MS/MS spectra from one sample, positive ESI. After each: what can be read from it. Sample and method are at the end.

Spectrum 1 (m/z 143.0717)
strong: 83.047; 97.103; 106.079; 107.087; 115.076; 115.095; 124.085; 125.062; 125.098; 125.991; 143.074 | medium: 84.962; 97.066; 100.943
Losses from the precursor: H2O to 125.062, CO to 115.076, CH2O2 to 97.066. Likely formula C7H10O3 ([M+H]+, ion C7H11O3+). Some main peaks are unassigned, so the spectrum may be mixed. Eluted at 113 s.

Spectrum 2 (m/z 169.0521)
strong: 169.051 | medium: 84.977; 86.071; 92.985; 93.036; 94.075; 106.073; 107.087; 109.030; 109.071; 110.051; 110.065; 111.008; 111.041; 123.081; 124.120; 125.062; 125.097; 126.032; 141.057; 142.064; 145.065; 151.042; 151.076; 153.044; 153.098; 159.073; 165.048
Losses from the precursor: H2O to 151.042, CO to 141.057, CO2 to 125.062, C2H4O2 to 109.030. Best ion formula, uncertain: C8H9O4+. This scan alone may not settle the call. Eluted at 114 s.

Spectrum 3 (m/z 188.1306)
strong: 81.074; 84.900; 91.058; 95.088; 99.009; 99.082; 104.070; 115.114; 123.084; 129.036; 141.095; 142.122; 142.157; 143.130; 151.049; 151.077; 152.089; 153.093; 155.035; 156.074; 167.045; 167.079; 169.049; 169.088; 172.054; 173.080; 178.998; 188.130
Losses from the precursor: H2O + NH3 to 153.093. Best ion formula, uncertain: C9H18NO3+. Some main peaks are unassigned, so the spectrum may be mixed. Eluted at 114 s.

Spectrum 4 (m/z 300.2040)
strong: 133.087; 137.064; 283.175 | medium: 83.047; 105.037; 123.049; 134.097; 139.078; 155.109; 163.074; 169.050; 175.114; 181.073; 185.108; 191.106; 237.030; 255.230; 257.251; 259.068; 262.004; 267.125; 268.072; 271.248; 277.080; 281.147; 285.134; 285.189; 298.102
Best ion formula, uncertain: C12H30NO7+. This scan alone may not settle the call. Some main peaks are unassigned, so the spectrum may be mixed. Eluted at 114 s.

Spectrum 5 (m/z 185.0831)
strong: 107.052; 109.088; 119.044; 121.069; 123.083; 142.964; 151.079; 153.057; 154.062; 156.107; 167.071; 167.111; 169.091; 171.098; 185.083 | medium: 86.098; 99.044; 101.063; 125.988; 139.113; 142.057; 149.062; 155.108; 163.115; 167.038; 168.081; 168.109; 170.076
Losses from the precursor: CH4O to 153.057, 2 H2O to 149.062. Best ion formula, uncertain: C9H13O4+. Some main peaks are unassigned, so the spectrum may be mixed. Eluted at 115 s.

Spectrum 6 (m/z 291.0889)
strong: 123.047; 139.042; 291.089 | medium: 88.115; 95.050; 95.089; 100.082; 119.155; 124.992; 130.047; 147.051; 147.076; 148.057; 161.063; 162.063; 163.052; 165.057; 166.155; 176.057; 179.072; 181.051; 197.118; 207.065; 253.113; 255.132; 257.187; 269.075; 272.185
Composition C15H15O6+; not identified further. Some main peaks are unassigned, so the spectrum may be mixed. Eluted at 115 s.

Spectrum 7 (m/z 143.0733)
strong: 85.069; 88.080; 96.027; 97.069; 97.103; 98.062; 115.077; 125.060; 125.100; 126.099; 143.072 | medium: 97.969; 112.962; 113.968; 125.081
Losses from the precursor: CH2O2 to 97.069. No confident formula. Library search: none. Eluted at 116 s.

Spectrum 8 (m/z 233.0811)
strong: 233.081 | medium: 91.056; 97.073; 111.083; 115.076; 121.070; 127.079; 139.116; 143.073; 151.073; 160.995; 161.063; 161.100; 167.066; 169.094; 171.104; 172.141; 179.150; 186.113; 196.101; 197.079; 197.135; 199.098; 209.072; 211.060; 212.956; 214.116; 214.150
Best ion formula, uncertain: C11H14NaO4+. Another ion of the same compound would help confirm this. Some main peaks are unassigned, so the spectrum may be mixed. Eluted at 117 s.

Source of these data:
Source: Homo sapiens
Instrument: maXis
Preparation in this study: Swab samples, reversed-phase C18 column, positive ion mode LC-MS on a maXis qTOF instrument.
Method: C18 column, positive mode, maXis
Material: swab, ear
Title: Surferbiome Morocco
